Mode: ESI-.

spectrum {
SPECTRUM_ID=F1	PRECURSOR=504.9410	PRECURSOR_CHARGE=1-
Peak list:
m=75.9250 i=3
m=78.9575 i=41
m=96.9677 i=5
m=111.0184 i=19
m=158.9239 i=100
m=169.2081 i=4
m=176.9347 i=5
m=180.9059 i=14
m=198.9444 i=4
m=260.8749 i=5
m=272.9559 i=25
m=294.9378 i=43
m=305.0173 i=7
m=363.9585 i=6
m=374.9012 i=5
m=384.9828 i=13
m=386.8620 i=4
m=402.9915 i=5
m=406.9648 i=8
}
Likely inorganic or metal-containing ion. tR 10.5 min. Collision energy 35.

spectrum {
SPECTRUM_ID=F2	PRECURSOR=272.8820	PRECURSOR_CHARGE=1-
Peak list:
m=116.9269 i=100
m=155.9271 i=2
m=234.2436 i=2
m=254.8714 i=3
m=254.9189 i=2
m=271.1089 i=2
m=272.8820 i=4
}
Likely inorganic or metal-containing ion. A better scan would help confirm this. tR 16.0 min. Collision energy 35.

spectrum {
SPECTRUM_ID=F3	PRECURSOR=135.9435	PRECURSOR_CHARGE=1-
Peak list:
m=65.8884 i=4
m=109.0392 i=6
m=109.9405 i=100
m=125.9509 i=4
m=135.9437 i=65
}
Likely inorganic or metal-containing ion. tR 12.0 min. Collision energy 35.

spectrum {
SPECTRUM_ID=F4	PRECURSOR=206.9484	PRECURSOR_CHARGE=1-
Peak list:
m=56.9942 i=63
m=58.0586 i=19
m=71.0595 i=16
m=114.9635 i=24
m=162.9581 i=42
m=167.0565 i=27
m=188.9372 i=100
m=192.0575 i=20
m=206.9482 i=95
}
Likely inorganic or metal-containing ion. tR 13.8 min. Collision energy 35.

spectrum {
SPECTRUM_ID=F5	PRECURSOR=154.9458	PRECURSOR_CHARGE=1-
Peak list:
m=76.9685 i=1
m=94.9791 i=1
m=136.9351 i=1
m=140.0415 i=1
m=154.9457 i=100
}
Likely inorganic or metal-containing ion. tR 13.2 min. Collision energy 40.

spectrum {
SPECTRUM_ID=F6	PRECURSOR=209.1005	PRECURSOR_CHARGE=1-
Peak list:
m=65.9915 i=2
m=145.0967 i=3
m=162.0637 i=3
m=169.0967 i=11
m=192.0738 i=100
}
The ion is C7H14N4NaO2-. Another ion of the same compound would help confirm this. tR 14.4 min. Collision energy 35.

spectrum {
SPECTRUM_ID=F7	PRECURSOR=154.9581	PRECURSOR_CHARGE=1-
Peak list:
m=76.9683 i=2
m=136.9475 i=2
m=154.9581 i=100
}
Likely inorganic or metal-containing ion. A better scan would help confirm this. The spectrum may be mixed. tR 16.8 min. Collision energy 35.

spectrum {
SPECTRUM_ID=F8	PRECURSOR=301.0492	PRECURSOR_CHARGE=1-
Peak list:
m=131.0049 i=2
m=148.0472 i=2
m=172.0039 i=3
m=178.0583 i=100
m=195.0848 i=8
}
Tentative formulas, best first: C11H13N2O6S- (score 0.22, explains 70%). tR 13.5 min. Collision energy 40.

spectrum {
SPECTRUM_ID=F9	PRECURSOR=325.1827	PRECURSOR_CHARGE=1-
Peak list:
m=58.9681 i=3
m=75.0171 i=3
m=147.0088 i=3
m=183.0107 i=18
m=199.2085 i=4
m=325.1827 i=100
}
Tentative composition C18H29O3S-. tR 13.5 min. Collision energy 40.

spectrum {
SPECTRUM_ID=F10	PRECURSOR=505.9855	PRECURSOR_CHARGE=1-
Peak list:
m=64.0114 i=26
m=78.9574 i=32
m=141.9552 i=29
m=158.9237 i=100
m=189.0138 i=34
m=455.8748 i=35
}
Likely formula C10H16N5O13P3 ([M-H]-, ion C10H15N5O13P3-). Some main peaks are unassigned, so the spectrum may be mixed. tR 12.8 min. Collision energy 35.

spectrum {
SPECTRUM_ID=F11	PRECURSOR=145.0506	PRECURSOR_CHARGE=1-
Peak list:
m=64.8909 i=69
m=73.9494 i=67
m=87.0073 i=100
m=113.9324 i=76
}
Tentative composition C6H9O4-. Some main peaks are unassigned, so the spectrum may be mixed. The spectrum may be mixed. tR 17.0 min. Collision energy 40.

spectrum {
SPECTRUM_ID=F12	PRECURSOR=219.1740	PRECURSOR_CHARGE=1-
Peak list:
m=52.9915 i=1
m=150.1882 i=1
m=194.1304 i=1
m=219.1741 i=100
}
Tentative composition C15H23O-. tR 17.6 min. Collision energy 35.

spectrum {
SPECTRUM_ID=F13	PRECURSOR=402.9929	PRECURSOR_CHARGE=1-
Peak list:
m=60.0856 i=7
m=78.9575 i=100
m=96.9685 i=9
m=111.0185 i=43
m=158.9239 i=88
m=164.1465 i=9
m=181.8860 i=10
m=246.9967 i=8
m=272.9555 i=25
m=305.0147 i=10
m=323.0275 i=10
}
The ion is C9H13N2O12P2-. Some main peaks are unassigned, so the spectrum may be mixed. tR 11.4 min. Collision energy 35.

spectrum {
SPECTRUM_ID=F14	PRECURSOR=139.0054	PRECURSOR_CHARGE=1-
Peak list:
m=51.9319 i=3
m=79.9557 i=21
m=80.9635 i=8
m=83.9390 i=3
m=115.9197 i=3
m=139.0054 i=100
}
Likely inorganic or metal-containing ion. tR 16.3 min. Collision energy 35.

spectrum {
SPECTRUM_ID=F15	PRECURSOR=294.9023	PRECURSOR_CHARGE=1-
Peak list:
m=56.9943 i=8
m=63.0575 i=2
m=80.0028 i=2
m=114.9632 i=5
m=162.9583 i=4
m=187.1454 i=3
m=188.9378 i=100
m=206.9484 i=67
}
Likely inorganic or metal-containing ion. tR 12.0 min. Collision energy 40.

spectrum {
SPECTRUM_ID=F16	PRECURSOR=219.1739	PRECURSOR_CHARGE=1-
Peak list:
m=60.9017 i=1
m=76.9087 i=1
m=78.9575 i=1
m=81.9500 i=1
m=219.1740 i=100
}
Tentative composition C15H23O-. tR 13.0 min. Collision energy 35.

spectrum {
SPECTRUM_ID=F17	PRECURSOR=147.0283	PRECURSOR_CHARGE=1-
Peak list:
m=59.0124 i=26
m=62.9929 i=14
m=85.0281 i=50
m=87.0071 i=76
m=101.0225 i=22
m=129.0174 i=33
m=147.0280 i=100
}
Mass differences fit H2O to 129.0174, CH2O2 to 101.0225, C2H4O2 to 87.0071. tR 10.4 min. Collision energy 35.

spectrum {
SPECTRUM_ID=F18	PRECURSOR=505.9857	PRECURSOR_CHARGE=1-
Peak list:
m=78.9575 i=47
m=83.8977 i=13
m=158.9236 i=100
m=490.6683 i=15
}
Likely formula C10H16N5O13P3 ([M-H]-, ion C10H15N5O13P3-). Some main peaks are unassigned, so the spectrum may be mixed. tR 11.1 min. Collision energy 35.

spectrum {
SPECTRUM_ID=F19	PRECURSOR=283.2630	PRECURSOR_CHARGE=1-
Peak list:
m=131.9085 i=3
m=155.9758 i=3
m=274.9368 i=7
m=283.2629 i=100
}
The ion is C18H35O2-. tR 14.7 min. Collision energy 35.

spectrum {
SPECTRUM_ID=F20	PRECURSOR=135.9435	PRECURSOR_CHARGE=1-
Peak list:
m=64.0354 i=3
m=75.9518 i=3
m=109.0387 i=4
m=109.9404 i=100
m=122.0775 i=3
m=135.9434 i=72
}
Likely inorganic or metal-containing ion. tR 15.2 min. Collision energy 35.

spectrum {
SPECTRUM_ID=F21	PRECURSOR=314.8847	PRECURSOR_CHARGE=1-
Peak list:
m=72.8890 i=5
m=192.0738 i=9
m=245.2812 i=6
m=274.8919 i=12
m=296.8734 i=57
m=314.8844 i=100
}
Likely inorganic or metal-containing ion. tR 14.8 min. Collision energy 40.

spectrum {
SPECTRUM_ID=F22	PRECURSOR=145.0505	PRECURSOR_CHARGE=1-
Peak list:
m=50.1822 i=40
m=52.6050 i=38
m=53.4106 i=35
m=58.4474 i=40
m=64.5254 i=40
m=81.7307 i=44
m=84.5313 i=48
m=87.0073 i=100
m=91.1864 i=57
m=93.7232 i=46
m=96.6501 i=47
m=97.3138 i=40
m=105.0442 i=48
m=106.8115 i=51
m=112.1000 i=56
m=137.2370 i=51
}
Tentative composition C6H9O4-. Some main peaks are unassigned, so the spectrum may be mixed. The spectrum may be mixed. tR 15.7 min. Collision energy 35.

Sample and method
Source: Mus musculus
Instrument: Thermo Q Exactive Orbitrap
This injection: material: placenta; genotype: wild type; method: HILIC, polarity switching, 13C-glucose tracing; chromatography: HILIC; SeQuant ZIC-HILIC (150 x 2.1mm,5um)
Dataset: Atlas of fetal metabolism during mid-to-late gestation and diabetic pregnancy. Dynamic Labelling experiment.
